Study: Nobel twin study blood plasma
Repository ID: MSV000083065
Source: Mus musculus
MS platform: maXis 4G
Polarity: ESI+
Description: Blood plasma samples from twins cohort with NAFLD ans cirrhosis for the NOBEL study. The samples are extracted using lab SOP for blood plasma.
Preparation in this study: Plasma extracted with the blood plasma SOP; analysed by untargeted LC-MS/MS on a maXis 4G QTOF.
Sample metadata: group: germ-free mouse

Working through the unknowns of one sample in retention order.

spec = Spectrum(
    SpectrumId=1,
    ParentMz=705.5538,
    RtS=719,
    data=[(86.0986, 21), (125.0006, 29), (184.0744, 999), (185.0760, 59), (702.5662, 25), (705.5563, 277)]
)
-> Ion formula probably C38H78N2O7P+. A better scan would help confirm this. Confidence 0.73.
Assigned peaks: 705.5563: C38H78N2O7P+ (precursor); 184.0744: C5H15NO4P+

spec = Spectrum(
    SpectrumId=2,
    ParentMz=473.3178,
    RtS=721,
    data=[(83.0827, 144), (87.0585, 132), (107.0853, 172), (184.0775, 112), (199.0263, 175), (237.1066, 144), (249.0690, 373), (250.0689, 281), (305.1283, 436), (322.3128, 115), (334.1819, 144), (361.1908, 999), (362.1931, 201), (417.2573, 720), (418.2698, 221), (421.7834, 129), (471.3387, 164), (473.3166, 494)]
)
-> Composition C29H46O3P+; not identified further. A better scan would help confirm this.

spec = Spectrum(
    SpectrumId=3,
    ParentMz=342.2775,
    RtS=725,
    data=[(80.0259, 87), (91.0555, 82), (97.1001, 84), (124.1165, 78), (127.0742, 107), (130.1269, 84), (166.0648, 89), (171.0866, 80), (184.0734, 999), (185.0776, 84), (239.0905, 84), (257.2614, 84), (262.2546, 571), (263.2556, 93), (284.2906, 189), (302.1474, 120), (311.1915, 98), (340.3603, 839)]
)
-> Not annotated.

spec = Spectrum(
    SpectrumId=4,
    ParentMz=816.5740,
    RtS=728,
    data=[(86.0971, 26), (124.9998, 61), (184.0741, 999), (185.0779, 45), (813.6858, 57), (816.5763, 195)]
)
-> Probably PC 36:3;O2, C44H82NO10P, as [M+H]+. Confidence 0.77.
Assigned peaks: 816.5763: C44H83NO10P+ (precursor); 184.0741: C5H15NO4P+; 124.9998: C2H6O4P+

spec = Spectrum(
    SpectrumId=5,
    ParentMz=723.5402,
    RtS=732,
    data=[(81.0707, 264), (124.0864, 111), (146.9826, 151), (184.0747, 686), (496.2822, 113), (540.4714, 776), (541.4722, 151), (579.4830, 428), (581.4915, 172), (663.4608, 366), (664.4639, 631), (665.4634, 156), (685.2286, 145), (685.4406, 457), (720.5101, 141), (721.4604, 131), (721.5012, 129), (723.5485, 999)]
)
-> Ion C39H77N2NaO6P+, likely [M+Na]+ of C39H77N2O6P; structure open.

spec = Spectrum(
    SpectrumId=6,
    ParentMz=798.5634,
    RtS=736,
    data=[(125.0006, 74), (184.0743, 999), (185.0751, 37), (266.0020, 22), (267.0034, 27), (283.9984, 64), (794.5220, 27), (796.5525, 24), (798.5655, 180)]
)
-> Ion C44H81NO9P+, likely [M+H]+ of C44H80NO9P; structure open. Likely class: Glycerophospholipids. Confidence 0.80.
Assigned peaks: 798.5655: C44H81NO9P+ (precursor); 184.0743: C5H15NO4P+; 125.0006: C2H6O4P+

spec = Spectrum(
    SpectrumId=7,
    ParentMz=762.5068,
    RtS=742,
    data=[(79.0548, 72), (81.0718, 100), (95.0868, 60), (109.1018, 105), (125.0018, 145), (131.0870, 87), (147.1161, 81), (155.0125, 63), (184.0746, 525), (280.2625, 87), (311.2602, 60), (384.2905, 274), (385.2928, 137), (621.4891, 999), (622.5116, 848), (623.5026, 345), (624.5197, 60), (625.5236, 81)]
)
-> Composition C43H73NO8P+; not identified further.

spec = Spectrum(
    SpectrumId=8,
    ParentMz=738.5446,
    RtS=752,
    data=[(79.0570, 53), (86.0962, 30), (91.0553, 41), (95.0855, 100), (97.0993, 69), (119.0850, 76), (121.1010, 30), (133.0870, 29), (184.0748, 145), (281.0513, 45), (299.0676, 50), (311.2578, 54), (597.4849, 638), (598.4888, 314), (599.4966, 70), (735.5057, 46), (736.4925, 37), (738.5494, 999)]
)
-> Ion formula probably C42H77NO7P+. Likely class: Glycerophospholipids. Confidence 0.74.
Assigned peaks: 738.5494: C42H77NO7P+ (precursor); 184.0748: C5H15NO4P+; 121.1010: C9H13+; 95.0855: C7H11+; 91.0553: C7H7+; 86.0962: C5H12N+
